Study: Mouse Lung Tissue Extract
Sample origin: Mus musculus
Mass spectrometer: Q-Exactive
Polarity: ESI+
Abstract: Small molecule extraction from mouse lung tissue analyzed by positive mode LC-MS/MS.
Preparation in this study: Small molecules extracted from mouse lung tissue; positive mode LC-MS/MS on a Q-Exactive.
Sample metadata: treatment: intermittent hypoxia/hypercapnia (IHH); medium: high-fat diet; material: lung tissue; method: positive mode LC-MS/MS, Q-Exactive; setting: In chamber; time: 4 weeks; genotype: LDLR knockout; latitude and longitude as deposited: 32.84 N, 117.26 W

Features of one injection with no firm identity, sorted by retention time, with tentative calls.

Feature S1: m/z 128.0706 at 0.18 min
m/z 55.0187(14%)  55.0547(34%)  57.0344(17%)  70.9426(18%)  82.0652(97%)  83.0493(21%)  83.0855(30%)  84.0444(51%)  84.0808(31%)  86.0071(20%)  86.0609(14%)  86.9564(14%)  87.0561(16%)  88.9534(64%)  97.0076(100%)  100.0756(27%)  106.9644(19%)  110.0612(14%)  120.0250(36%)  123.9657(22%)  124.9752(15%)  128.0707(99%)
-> C6H10NO2+; most likely C6H9NO2 as [M+H]+. No structure assigned.

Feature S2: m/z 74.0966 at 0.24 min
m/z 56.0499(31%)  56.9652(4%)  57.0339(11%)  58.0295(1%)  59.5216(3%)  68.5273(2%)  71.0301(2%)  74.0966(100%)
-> Ion formula probably C4H12N+.

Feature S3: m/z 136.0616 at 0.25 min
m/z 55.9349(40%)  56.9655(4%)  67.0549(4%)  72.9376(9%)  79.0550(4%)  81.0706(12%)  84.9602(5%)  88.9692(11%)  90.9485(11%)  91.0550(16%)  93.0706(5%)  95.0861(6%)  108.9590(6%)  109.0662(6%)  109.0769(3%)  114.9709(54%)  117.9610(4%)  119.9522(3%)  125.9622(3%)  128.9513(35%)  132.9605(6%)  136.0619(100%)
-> Ion formula probably C5H6N5+. This spectrum alone may not be enough to confirm it. Much of the strong signal is not assigned to this ion.

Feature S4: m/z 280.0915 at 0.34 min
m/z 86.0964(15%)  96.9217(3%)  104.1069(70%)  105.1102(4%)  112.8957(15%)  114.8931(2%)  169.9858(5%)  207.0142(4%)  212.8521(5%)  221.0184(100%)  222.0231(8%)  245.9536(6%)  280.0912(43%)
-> [M+Na]+ of C8H20NO6P; best candidate, uncertain: Glycero-3-phosphocholine, C[N+](C)(C)CCOP(=O)([O-])OCC(O)CO. Another ion of the same compound would help confirm this.
Annotated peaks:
280.0912: precursor
221.0184: C5H11NaO6P+ (loss of C3H9N)
104.1069: C5H14NO+ (loss of C3H6NaO5P)
86.0964: C5H12N+ (loss of C3H8NaO6P)

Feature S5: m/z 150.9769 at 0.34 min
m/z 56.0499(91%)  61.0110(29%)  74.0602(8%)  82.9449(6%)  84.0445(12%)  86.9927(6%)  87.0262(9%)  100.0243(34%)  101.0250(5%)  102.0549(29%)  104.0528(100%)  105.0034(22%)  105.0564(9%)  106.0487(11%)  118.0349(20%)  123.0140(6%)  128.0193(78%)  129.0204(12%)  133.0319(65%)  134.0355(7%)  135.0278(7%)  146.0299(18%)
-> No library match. No confident formula.

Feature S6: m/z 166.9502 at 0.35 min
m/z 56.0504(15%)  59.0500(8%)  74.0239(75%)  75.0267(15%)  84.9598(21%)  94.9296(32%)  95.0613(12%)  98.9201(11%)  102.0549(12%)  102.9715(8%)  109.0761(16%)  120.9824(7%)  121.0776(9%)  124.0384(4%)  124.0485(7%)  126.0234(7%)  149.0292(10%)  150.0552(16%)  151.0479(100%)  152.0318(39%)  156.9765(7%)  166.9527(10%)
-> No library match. No confident formula.

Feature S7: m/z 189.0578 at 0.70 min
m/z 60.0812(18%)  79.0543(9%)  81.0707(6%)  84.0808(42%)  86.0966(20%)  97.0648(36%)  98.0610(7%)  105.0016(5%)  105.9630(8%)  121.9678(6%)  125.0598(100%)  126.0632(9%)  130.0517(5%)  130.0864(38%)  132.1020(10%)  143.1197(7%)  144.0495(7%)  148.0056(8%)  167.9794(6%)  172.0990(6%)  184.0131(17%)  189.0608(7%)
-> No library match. No confident formula. Small ions: 81.0707 C6H9+, 79.0543 C6H7+.

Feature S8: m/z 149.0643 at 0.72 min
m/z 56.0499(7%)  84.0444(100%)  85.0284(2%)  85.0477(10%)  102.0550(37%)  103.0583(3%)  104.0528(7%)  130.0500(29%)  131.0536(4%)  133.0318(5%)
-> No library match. No confident formula.

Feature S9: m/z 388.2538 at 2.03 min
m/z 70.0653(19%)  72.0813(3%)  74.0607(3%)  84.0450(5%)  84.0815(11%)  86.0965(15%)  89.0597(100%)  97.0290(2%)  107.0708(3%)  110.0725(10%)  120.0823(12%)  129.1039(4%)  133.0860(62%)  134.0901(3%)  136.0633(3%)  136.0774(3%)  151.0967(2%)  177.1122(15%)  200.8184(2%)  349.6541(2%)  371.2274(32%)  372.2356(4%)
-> [M+NH4]+ of C16H34O9, probably Octaethylene glycol, OCCOCCOCCOCCOCCOCCOCCOCCO.
Annotated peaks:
371.2274: C16H35O9+ (loss of NH3)
177.1122: C8H17O4+
133.0860: C6H13O3+
89.0597: C4H9O2+
Ranked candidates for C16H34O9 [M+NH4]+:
Octaethylene glycol, OCCOCCOCCOCCOCCOCCOCCOCCO 0.88
none of these 0.12

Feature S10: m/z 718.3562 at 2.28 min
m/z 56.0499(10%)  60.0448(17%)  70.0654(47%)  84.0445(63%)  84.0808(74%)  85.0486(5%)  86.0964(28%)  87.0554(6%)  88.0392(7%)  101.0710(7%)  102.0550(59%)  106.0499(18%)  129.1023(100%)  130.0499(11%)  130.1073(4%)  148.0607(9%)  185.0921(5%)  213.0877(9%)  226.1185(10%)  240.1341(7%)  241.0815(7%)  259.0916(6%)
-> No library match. No confident formula. Small ions: 130.0499 C5H8NO3+, 106.0499 C3H8NO3+, 102.0550 C4H8NO2+, 101.0710 C4H9N2O+, 88.0392 C3H6NO2+, 87.0554 C3H7N2O+, 86.0964 C5H12N+, 84.0808 C5H10N+, 84.0445 C4H6NO+, 70.0654 C4H8N+, 60.0448 C2H6NO+, 56.0499 C3H6N+. Commonly read as 86.0964 (leucine or isoleucine immonium), 84.0808 (lysine or pipecolate immonium), 84.0445 (glutamate or glutamine fragment), though other structures fit.

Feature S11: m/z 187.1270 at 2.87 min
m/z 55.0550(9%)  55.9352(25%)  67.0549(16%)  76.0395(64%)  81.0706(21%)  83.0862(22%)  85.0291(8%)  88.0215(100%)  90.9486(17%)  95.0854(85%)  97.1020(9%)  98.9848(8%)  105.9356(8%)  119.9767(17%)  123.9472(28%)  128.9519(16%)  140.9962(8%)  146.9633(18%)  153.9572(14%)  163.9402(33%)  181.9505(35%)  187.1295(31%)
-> Ion formula probably C9H19N2S+. This spectrum alone may not be enough to confirm it.

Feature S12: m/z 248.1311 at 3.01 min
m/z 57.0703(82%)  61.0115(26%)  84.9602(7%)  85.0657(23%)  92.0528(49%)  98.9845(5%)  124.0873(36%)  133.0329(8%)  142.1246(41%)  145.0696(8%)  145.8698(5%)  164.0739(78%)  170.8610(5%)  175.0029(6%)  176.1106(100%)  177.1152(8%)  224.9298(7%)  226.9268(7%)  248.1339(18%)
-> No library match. Formula candidates: C11H22NO3S+ 0.83. If right, neutral C11H21NO3S, [M+H]+. Under C11H22NO3S+: assigned ions: 176.1106 C8H18NOS+, 164.0739 C6H14NO2S+, 133.0329 C5H9O2S+, 92.0528 C3H10NS+, 85.0657 C5H9O+, 61.0115 C2H5S+, 57.0703 C4H9+.

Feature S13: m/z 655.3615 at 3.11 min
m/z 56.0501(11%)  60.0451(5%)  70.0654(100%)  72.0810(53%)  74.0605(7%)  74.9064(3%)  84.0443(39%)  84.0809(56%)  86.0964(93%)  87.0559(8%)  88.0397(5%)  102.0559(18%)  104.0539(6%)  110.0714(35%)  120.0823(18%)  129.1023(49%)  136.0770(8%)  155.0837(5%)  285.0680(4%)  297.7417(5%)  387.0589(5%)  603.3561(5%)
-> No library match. No confident formula. Small ions: 102.0559 C4H8NO2+, 87.0559 C3H7N2O+, 86.0964 C5H12N+, 84.0809 C5H10N+, 84.0443 C4H6NO+, 74.0605 C3H8NO+, 72.0810 C4H10N+, 70.0654 C4H8N+, 56.0501 C3H6N+. Commonly read as 86.0964 (leucine or isoleucine immonium), 84.0809 (lysine or pipecolate immonium), 84.0443 (glutamate or glutamine fragment), though other structures fit.

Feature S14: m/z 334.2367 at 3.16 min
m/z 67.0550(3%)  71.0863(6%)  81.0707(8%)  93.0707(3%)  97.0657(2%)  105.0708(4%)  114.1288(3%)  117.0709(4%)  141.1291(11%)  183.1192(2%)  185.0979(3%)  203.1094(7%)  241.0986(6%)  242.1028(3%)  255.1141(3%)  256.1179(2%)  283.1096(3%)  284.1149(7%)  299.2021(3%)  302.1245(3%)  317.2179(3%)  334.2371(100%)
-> Ion formula C20H32NO3+; adduct and structure open.

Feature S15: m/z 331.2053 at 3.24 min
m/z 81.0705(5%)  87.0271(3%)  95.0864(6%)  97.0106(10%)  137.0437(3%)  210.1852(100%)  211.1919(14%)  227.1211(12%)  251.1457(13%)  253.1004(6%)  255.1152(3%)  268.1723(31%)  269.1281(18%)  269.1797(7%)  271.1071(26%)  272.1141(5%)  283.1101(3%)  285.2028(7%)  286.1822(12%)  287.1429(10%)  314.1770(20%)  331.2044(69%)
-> C16H31N2O3S+; most likely C16H30N2O3S as [M+H]+. No structure assigned. Class: Carboxylic acids and derivatives.
Annotated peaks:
331.2044: precursor
314.1770: C16H28NO3S+ (loss of NH3)
287.1429: C13H23N2O3S+ (loss of C3H8)
286.1822: C15H28NO2S+ (loss of CH3NO)
268.1723: C15H26NOS+ (loss of CH5NO2)
251.1457: C15H23OS+ (loss of CH8N2O2)
227.1211: C11H19N2OS+ (loss of C5H12O2)
210.1852: C13H24NO+ (loss of C3H7NO2S)
97.0106: C5H5S+
95.0864: C7H11+
81.0705: C6H9+

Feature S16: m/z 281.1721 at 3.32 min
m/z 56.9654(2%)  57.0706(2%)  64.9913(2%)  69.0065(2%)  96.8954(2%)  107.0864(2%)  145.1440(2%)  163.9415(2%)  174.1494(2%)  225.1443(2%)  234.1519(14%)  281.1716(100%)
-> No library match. No confident formula. Small ions: 145.1440 C6H17N4+, 57.0706 C4H9+.

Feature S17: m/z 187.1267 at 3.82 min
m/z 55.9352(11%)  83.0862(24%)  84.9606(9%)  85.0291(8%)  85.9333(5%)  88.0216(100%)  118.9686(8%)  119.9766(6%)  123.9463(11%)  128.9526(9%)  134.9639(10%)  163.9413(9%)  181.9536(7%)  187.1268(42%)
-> [M+H]+ of C9H18N2S; best candidate, uncertain: 3-cyclohexyl-1,1-dimethylthiourea, CN(C)C(=S)NC1CCCCC1.
Annotated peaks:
187.1268: precursor
88.0216: C3H6NS+ (loss of C6H13N)
83.0862: C6H11+ (loss of C3H8N2S)
Ranked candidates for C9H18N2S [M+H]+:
3-cyclohexyl-1,1-dimethylthiourea, CN(C)C(=S)NC1CCCCC1 0.56
none of these 0.44

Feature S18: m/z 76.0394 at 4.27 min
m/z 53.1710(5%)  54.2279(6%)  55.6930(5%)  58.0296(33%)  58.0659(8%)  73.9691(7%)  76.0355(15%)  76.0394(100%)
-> C2H6NO2+; most likely C2H5NO2 as [M+H]+. No structure assigned.
Annotated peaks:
76.0394: precursor
58.0296: C2H4NO+ (loss of H2O)
Ranked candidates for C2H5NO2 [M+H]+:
Glycine, NCC(=O)O 0.35
2-hydroxyacetamide, NC(=O)CO 0.10
Methyl carbamate, COC(N)=O 0.08
none of these 0.47

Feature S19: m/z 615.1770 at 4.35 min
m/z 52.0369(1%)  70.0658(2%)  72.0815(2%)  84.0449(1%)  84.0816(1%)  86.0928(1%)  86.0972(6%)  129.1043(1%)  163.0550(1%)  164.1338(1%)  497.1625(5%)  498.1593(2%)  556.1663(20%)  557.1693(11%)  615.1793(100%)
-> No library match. No confident formula. Small ions: 86.0972 C5H12N+, 84.0816 C5H10N+, 84.0449 C4H6NO+, 72.0815 C4H10N+, 70.0658 C4H8N+. Commonly read as 86.0972 (leucine or isoleucine immonium), though other structures fit.

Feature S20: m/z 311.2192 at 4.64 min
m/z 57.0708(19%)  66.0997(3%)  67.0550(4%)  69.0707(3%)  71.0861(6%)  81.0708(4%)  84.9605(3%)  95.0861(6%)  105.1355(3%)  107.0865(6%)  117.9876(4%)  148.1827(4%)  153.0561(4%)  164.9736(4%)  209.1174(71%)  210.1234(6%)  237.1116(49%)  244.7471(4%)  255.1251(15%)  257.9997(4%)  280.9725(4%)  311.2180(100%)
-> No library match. No confident formula. Small ions: 107.0865 C8H11+, 95.0861 C7H11+, 81.0708 C6H9+, 71.0861 C5H11+, 67.0550 C5H7+, 57.0708 C4H9+.

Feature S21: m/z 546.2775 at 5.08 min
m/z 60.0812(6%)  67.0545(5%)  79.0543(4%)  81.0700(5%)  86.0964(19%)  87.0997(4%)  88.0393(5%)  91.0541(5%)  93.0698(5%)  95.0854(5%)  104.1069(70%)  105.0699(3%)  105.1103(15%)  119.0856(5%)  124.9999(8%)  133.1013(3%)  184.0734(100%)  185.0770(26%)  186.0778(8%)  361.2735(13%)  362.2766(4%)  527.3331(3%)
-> Tentatively the lipid LPS 20:4 (C26H44NO9P, [M+H]+).
Annotated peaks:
361.2735: C23H37O3+ (loss of C3H8NO6P)
184.0734: C5H15NO4P+
124.9999: C2H6O4P+
119.0856: C9H11+
104.1069: C5H14NO+
95.0854: C7H11+
93.0698: C7H9+
91.0541: C7H7+
88.0393: C3H6NO2+
86.0964: C5H12N+
81.0700: C6H9+
79.0543: C6H7+
67.0545: C5H7+
60.0812: C3H10N+

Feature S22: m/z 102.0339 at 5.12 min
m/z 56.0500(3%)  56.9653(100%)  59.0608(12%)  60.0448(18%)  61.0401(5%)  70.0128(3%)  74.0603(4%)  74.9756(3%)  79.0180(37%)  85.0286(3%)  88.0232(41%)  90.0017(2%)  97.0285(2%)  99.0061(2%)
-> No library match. No confident formula.
